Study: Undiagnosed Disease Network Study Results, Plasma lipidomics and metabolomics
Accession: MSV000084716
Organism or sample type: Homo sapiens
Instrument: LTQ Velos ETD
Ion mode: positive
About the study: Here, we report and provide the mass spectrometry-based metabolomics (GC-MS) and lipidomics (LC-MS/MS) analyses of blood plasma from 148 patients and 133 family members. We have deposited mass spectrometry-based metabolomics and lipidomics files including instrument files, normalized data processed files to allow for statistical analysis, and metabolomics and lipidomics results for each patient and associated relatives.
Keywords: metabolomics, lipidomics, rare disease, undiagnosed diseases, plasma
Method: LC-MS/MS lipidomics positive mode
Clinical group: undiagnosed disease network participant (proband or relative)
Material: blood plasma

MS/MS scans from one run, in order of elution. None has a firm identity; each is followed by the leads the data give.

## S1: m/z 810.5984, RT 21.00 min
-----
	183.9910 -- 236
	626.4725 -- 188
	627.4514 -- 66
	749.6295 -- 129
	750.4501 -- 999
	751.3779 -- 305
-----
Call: Tentative composition C46H85NO8P+. This scan alone may not settle the call. Some main peaks are unassigned, so the spectrum may be mixed.

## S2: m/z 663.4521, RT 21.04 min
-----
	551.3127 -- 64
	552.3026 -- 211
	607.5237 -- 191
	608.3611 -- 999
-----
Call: The ion is C42H64O4P+. This scan alone may not settle the call. Some main peaks are unassigned, so the spectrum may be mixed.

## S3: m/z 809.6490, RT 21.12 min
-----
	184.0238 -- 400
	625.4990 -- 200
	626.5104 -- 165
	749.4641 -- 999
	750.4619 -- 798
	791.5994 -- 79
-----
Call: Tentative composition C47H90N2O6P+. This scan alone may not settle the call. Some main peaks are unassigned, so the spectrum may be mixed.

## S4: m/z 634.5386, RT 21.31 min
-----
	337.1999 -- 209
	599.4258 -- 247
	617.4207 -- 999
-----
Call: Tentative composition C39H72NO5+. This scan alone may not settle the call. Some main peaks are unassigned, so the spectrum may be mixed.

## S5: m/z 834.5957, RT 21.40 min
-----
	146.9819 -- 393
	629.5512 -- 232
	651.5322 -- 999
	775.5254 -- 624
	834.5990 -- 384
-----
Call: Tentative composition C46H86NNaO8P+.
Peak assignments: 146.9819: C2H5NaO4P+; 629.5512: C41H73O4+; 775.5254: C43H77NaO8P+; 834.5990: C46H86NNaO8P+ (precursor)

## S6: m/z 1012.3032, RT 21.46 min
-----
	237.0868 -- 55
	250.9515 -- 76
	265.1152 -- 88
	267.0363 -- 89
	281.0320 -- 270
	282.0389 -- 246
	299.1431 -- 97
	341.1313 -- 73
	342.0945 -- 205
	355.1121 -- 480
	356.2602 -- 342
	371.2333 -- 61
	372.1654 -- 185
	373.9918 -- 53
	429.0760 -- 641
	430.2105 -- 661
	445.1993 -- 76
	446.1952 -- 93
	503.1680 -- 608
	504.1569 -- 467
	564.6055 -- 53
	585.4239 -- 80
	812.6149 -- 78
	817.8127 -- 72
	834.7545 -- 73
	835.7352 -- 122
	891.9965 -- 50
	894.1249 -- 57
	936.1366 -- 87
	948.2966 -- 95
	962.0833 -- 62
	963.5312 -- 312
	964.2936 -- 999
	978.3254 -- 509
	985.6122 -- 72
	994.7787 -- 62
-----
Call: Likely siloxane background ion. This scan alone may not settle the call.

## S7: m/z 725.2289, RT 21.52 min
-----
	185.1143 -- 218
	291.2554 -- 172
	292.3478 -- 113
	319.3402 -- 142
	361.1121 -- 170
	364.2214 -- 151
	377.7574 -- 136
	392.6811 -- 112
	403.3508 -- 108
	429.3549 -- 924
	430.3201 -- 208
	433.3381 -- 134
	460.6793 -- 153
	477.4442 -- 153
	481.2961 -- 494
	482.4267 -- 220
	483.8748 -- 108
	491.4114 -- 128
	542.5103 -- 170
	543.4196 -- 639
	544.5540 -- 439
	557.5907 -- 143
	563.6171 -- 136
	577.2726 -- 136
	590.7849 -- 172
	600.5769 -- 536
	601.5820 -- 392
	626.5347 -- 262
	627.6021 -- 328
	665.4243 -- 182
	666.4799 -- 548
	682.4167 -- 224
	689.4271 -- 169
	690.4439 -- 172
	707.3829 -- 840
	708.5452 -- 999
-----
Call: Tentative composition C33H41O18+. This scan alone may not settle the call. Some main peaks are unassigned, so the spectrum may be mixed.

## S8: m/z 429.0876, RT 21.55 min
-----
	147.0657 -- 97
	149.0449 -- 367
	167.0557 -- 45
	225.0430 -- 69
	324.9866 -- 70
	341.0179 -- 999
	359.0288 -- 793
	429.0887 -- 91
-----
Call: Likely siloxane background ion.

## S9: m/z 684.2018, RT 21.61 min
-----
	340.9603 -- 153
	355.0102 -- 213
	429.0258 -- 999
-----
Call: Likely siloxane background ion. This scan alone may not settle the call.

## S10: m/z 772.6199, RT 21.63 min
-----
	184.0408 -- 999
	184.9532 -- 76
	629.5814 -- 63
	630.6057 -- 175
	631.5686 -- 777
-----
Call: Tentative composition C44H87NO7P+. This scan alone may not settle the call.

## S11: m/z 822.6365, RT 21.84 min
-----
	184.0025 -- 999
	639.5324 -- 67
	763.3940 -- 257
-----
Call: Probably PC O-40:5, C48H88NO7P, as [M+H]+. This scan alone may not settle the call.

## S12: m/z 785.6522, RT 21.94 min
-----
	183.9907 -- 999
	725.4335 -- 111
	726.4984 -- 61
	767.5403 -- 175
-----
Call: Tentative composition C45H90N2O6P+.

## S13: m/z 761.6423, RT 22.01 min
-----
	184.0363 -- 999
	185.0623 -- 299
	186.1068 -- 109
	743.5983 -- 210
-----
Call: A weak lead: SM 38:1;O2, C43H87N2O6P, [M+H]+. The selected precursor is its M+2 isotope peak.

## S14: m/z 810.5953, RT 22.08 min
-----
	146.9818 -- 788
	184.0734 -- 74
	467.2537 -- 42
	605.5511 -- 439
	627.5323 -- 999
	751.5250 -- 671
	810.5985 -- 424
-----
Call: Tentative composition C44H86NNaO8P+. This scan alone may not settle the call.
Peak assignments: 146.9818: C2H5NaO4P+; 467.2537: C23H41NaO6P+; 605.5511: C39H73O4+; 751.5250: C41H77NaO8P+; 810.5985: C44H86NNaO8P+ (precursor)

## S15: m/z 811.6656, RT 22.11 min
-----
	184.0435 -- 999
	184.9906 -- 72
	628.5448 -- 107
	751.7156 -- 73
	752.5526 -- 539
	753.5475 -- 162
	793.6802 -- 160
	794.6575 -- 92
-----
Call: A weak lead: SM 40:0;O2, C45H93N2O6P, [M+Na]+. This scan alone may not settle the call.
Peak assignments: 628.5448: C37H75NO4P+

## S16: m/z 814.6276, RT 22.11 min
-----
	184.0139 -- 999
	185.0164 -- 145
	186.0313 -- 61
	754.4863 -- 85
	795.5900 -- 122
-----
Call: Tentative composition C46H89NO8P+. This scan alone may not settle the call.
Peak assignments: 186.0313: C7H9NO3P+
